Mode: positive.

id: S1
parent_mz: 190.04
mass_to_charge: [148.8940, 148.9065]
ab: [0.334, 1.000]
Likely inorganic or metal-containing ion. A better scan would help confirm this. Estimated probability 0.78. RT = 15.2 min

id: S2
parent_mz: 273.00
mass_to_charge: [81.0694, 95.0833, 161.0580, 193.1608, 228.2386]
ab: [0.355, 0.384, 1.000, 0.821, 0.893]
Likely inorganic or metal-containing ion. A better scan would help confirm this. Estimated probability 0.78. RT = 15.0 min

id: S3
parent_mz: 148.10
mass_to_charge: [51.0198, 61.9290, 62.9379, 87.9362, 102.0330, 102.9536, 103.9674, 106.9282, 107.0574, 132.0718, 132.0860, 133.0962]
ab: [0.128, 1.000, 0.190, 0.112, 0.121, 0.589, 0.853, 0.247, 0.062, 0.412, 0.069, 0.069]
Likely inorganic or metal-containing ion. A better scan would help confirm this. Estimated probability 0.78. RT = 15.5 min

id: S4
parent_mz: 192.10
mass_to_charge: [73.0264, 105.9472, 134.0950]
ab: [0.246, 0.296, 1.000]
Likely inorganic or metal-containing ion. A better scan would help confirm this. Estimated probability 0.78. RT = 15.2 min

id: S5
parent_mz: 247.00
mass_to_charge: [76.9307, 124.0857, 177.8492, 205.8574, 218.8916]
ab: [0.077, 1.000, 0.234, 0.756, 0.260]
Likely inorganic or metal-containing ion. A better scan would help confirm this. Estimated probability 0.78. RT = 15.2 min

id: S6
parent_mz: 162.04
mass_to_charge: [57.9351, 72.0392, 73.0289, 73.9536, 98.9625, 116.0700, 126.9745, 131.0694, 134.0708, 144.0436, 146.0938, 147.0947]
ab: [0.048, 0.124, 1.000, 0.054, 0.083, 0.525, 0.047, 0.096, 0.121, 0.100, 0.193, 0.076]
No annotation. RT = 15.5 min

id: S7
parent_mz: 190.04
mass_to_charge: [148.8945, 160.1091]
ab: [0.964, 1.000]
Likely inorganic or metal-containing ion. A better scan would help confirm this. Estimated probability 0.78. RT = 15.5 min

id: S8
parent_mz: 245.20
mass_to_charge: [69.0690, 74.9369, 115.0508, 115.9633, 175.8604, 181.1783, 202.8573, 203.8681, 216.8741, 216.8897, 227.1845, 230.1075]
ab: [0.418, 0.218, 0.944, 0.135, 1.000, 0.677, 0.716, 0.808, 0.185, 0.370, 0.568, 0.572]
Likely inorganic or metal-containing ion. A better scan would help confirm this. Estimated probability 0.78. RT = 14.5 min

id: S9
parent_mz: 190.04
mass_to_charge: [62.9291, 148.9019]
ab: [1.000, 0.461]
Likely inorganic or metal-containing ion. A better scan would help confirm this. Estimated probability 0.78. RT = 15.0 min

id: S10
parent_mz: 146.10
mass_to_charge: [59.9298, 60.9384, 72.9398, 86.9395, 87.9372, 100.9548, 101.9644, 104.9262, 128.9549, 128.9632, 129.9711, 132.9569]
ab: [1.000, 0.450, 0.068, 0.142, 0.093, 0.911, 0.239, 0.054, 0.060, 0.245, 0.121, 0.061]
Likely inorganic or metal-containing ion. Estimated probability 0.80. RT = 14.7 min

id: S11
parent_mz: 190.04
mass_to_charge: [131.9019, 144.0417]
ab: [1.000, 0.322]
Likely inorganic or metal-containing ion. A better scan would help confirm this. Estimated probability 0.78. RT = 14.9 min

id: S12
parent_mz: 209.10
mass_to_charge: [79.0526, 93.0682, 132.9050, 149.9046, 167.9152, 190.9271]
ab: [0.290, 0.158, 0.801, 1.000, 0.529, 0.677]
Likely inorganic or metal-containing ion. Estimated probability 0.80. RT = 14.4 min

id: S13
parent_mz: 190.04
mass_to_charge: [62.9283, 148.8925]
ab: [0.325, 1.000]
Likely inorganic or metal-containing ion. A better scan would help confirm this. Estimated probability 0.78. RT = 15.0 min

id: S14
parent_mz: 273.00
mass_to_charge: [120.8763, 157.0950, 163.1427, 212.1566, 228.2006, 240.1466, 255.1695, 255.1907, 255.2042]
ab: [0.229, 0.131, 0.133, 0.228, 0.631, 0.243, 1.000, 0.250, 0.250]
Likely inorganic or metal-containing ion. A better scan would help confirm this. Estimated probability 0.78. RT = 14.5 min

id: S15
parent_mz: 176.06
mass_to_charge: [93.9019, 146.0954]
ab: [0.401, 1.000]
Likely inorganic or metal-containing ion. A better scan would help confirm this. Estimated probability 0.78. RT = 14.8 min

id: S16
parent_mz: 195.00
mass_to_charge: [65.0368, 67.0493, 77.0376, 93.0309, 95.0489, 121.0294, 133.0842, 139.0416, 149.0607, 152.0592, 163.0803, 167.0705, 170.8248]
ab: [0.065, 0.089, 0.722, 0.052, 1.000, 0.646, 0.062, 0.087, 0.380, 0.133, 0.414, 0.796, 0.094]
Unassigned. RT = 14.7 min

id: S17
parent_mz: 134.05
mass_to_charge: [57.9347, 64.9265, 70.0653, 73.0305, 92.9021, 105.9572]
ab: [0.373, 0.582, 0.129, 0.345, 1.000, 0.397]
Likely inorganic or metal-containing ion. Estimated probability 0.80. RT = 14.5 min

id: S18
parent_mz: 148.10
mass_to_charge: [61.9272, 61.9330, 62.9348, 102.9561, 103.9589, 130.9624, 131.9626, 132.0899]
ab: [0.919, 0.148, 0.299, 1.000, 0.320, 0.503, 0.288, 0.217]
Likely inorganic or metal-containing ion. Estimated probability 0.80. RT = 14.5 min

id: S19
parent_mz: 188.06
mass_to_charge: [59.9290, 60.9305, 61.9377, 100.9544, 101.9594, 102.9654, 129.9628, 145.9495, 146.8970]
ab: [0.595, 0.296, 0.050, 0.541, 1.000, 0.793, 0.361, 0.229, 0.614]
Likely inorganic or metal-containing ion. Estimated probability 0.80. RT = 14.5 min

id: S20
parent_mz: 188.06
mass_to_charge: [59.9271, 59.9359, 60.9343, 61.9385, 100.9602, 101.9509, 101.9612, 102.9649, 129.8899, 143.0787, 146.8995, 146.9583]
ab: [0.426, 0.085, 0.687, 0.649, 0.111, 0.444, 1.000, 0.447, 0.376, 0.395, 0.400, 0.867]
Likely inorganic or metal-containing ion. A better scan would help confirm this. Estimated probability 0.78. RT = 15.0 min

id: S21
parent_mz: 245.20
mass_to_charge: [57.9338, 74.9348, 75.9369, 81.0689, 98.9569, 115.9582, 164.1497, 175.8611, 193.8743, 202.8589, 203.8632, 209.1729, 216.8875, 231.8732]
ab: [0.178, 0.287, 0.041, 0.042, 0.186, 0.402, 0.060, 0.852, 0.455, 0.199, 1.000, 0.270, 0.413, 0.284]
Likely inorganic or metal-containing ion. Estimated probability 0.80. RT = 15.3 min

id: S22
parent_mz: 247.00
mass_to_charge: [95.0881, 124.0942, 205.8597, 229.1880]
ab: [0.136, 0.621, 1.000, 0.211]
Likely inorganic or metal-containing ion. A better scan would help confirm this. Estimated probability 0.78. RT = 14.7 min

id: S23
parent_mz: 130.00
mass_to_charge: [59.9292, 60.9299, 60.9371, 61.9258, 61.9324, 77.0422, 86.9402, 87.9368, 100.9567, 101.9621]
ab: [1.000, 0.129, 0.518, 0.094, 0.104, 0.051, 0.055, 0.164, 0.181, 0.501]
Likely inorganic or metal-containing ion. Estimated probability 0.80. RT = 14.9 min

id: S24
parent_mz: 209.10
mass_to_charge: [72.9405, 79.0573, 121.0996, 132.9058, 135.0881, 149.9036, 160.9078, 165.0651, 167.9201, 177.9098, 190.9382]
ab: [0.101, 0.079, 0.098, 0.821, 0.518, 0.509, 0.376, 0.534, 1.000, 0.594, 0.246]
Likely inorganic or metal-containing ion. Estimated probability 0.80. RT = 15.0 min

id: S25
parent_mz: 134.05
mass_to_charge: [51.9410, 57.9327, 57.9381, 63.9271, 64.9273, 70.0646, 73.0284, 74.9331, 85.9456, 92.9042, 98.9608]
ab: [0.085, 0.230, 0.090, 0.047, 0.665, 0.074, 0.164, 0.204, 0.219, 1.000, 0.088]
Likely inorganic or metal-containing ion. Estimated probability 0.80. RT = 15.5 min

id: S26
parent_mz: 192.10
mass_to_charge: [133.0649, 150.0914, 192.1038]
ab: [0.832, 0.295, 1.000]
Likely inorganic or metal-containing ion. A better scan would help confirm this. Estimated probability 0.78. RT = 15.0 min

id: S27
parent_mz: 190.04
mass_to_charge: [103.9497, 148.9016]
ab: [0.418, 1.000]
Likely inorganic or metal-containing ion. A better scan would help confirm this. Estimated probability 0.78. RT = 15.3 min

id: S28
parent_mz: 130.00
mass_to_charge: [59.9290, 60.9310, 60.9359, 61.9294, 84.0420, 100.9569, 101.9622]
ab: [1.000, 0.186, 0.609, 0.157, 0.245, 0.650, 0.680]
Likely inorganic or metal-containing ion. Estimated probability 0.80. RT = 15.4 min

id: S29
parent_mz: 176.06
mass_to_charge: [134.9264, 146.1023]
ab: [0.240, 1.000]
Likely inorganic or metal-containing ion. A better scan would help confirm this. Estimated probability 0.78. RT = 15.5 min

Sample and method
MS platform: ABI Sciex 5600 TripleTOF
Run type: standard
Sample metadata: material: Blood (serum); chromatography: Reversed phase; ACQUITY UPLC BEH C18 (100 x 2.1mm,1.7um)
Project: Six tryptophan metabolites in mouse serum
